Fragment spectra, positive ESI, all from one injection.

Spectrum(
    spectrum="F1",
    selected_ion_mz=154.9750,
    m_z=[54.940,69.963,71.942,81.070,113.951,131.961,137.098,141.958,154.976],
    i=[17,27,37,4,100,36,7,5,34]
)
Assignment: Likely inorganic or metal-containing ion. (p = 0.80). It comes off at 15.8 min.

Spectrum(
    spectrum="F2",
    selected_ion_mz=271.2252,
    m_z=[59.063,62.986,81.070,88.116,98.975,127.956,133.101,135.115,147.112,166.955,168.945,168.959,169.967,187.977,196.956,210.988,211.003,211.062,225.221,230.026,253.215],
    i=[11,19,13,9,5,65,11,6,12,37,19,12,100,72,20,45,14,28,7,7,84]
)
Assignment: Precursor loses H2O to 253.215. Fragments with one fitting formula: 81.070 C6H9+. Formula: undetermined. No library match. It comes off at 15.9 min.

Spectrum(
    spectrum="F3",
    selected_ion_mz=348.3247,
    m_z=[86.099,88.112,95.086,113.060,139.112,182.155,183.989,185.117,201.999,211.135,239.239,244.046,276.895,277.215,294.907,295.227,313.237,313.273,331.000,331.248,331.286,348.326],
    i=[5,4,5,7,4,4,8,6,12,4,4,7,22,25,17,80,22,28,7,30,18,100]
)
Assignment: Fragments with one fitting formula: 95.086 C7H11+, 88.112 C5H14N+. Formula: undetermined. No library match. It comes off at 16.8 min.

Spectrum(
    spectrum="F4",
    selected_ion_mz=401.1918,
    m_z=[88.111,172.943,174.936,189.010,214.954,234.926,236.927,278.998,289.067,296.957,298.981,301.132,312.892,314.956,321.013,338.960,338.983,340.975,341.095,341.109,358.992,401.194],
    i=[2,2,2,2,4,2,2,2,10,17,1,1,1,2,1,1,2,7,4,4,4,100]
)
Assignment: Tentative composition C21H30NaO6+. It comes off at 18.4 min.

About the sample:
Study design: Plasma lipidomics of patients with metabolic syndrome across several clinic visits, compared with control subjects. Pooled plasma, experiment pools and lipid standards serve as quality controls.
Run type: pooled QC
Study: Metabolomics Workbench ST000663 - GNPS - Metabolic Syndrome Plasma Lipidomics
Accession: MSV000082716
